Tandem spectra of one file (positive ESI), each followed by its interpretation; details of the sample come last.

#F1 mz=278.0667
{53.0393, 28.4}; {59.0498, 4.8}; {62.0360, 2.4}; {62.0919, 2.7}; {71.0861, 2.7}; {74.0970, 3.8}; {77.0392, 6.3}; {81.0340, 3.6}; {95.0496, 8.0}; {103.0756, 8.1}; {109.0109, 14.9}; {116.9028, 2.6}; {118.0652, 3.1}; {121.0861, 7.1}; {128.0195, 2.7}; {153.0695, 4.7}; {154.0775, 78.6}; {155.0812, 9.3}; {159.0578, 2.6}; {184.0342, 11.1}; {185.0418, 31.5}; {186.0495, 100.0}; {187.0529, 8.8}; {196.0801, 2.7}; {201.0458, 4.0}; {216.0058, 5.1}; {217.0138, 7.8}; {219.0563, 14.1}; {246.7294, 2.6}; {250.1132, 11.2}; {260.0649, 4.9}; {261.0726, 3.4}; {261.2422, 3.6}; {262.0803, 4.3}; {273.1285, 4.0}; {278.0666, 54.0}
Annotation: By mass alone: 95.0496 C6H7O+, 77.0392 C6H5+, 53.0393 C4H5+. Observed at 4.3 min. Energy setting: 35.

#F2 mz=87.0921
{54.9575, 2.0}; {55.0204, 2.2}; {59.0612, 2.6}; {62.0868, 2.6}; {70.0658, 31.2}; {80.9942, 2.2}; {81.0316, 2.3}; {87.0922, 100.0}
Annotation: Tentative composition C4H11N2+. (p = 0.86). Observed at 4.3 min. Energy setting: 35.
Fragment ions: 87.0922 precursor; 70.0658 C4H8N+; 59.0612 C2H7N2+

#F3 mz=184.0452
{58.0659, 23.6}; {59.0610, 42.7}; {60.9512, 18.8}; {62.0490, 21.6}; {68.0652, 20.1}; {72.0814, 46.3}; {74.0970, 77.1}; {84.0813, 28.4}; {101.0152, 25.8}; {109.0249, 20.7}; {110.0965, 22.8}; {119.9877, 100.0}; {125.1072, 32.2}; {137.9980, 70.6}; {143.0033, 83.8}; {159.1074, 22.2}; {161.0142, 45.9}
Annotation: By mass alone: 58.0659 C3H8N+. Observed at 4.3 min. Energy setting: 35.

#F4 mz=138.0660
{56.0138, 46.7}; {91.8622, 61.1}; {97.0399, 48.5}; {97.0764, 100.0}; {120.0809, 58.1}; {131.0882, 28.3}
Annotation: Tentative composition C6H8N3O+. The call may need more than this one scan. Observed at 4.3 min. Energy setting: 35.

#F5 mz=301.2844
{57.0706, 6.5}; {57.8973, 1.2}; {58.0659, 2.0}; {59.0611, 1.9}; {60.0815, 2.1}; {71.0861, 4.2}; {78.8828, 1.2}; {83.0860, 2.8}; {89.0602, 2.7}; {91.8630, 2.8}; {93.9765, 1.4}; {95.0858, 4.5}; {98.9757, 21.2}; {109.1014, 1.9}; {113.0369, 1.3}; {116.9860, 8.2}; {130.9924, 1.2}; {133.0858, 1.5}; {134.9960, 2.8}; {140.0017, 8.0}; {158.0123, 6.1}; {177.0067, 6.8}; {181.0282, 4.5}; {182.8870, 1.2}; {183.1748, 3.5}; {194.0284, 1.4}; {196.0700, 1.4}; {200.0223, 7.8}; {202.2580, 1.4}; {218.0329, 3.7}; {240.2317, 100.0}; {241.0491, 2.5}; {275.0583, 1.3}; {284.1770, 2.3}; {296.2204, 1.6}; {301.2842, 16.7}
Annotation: Ranked ion formulas (unconfirmed): C17H37N2O2+ 0.28. By mass alone: 57.0706 C4H9+. Observed at 4.3 min. Energy setting: 35.

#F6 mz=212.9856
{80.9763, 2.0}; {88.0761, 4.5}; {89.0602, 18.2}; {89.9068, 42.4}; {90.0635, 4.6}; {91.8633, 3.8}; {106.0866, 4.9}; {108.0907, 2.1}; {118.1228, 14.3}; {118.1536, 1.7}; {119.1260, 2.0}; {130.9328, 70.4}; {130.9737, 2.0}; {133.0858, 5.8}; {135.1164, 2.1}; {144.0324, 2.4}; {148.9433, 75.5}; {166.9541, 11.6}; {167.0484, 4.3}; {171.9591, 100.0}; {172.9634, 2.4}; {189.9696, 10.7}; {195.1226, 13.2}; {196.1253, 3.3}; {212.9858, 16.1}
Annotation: Likely inorganic or metal-containing ion. (p = 0.80). Observed at 4.3 min. Energy setting: 35.

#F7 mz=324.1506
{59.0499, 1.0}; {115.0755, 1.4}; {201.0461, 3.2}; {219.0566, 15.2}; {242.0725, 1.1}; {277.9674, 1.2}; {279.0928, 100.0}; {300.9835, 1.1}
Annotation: Tentative composition C20H23NOP+. (p = 0.59). Observed at 4.4 min. Energy setting: 35.
Fragment ions: 279.0928 C18H16OP+

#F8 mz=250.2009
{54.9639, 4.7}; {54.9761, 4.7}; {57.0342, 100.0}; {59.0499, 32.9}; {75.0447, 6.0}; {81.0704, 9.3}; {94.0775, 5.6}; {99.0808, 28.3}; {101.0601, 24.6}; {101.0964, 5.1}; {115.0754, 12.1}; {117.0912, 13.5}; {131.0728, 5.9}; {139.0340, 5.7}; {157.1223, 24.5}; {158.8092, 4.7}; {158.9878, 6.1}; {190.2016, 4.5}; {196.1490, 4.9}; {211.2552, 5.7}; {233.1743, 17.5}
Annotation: Likely formula C12H24O4 ([M+NH4]+, ion C12H28NO4+). (p = 0.85). Observed at 4.4 min. Energy setting: 35.
Fragment ions: 233.1743 C12H25O4+; 157.1223 C9H17O2+; 117.0912 C6H13O2+; 115.0754 C6H11O2+; 101.0964 C6H13O+; 101.0601 C5H9O2+; 99.0808 C6H11O+; 81.0704 C6H9+; 75.0447 C3H7O2+; 59.0499 C3H7O+; 57.0342 C3H5O+

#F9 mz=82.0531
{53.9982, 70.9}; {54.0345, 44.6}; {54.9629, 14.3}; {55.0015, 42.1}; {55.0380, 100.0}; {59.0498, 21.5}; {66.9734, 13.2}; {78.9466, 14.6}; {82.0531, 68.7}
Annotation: By mass alone: 54.0345 C3H4N+. Observed at 4.4 min. Energy setting: 35.

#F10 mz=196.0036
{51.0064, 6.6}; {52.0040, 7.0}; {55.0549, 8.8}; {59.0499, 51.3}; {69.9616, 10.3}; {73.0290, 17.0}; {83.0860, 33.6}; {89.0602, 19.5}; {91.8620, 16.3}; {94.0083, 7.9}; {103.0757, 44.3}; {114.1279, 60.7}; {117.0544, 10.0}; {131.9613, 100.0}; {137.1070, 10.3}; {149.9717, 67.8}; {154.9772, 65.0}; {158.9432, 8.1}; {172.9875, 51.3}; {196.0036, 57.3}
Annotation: Likely inorganic or metal-containing ion. (p = 0.80). Observed at 4.4 min. Energy setting: 35.

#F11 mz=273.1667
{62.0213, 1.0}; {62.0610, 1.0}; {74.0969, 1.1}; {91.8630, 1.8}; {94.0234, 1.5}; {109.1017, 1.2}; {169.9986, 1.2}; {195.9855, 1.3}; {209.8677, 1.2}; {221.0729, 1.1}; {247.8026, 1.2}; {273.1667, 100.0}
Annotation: Ion formula C12H26NaO5+; adduct and structure open. Another ion of the same compound would help confirm this. Observed at 4.4 min. Energy setting: 35.

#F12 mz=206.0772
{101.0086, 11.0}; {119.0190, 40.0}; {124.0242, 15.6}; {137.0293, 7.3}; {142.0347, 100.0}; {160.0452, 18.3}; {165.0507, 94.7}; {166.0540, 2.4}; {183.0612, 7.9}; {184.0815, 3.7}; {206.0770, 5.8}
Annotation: Probably not a sample metabolite as such: magnesium adduct ion, MgC8H12N3O2+. (p = 0.76). Observed at 4.4 min. Energy setting: 35.

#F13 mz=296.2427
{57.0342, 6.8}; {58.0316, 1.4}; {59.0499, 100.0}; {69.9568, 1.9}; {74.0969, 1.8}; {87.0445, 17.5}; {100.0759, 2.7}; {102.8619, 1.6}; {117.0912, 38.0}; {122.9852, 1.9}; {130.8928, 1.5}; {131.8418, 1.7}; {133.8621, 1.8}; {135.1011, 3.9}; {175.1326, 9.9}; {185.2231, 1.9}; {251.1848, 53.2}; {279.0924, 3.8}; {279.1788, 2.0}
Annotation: Tentative composition C14H34NO5+. (p = 0.71). Observed at 4.5 min. Energy setting: 35.
Fragment ions: 251.1848 C12H27O5+; 117.0912 C6H13O2+; 87.0445 C4H7O2+; 59.0499 C3H7O+; 57.0342 C3H5O+
Structure candidates for C14H30O5 [M+NH4]+, most likely first: CCOCC(C)OCC(C)OCC(C)OCC(C)O: 0.27; 2-[2-[2-(2-ethoxypropoxy)propoxy]propoxy]propan-1-ol, CCOC(C)COC(C)COC(C)COC(C)CO: 0.08; CCOCCCOCCCOCCCOCCCO (in silico): 0.03; other: 0.62

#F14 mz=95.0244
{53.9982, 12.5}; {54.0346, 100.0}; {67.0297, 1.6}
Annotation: Tentative composition C4H3N2O+. May be an in-source fragment. Much of the strong signal is not assigned to this ion. The spectrum may be mixed. Observed at 4.5 min. Energy setting: 35.

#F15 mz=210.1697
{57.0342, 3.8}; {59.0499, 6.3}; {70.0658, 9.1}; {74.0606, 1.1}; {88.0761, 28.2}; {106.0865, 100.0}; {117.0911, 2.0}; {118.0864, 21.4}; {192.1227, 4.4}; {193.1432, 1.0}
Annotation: Tentative composition C9H24NO4+. (p = 0.89) The spectrum may be mixed. Observed at 4.5 min. Energy setting: 35.
Fragment ions: 59.0499 C3H7O+

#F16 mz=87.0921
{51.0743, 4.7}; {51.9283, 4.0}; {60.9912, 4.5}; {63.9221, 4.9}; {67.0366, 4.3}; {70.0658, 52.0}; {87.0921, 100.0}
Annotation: Ranked ion formulas (unconfirmed): C4H11N2+ 0.56. Top candidate: [M+H]+ of C4H10N2. Neutral losses: NH3 to 70.0658. By mass alone: 70.0658 C4H8N+. Commonly read as 70.0658 (proline immonium), though other structures fit. Observed at 4.5 min. Energy setting: 35.

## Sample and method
Instrument: Thermo Q Exactive Orbitrap
Study design: Retinal metabolite changes in transgenic Xenopus laevis after optic nerve crush injury, compared with sham surgery and uninjured contralateral controls. Retinas were sampled 12 and 27 days after injury, with pooled retinas per sample.
Run type: blank
Dataset: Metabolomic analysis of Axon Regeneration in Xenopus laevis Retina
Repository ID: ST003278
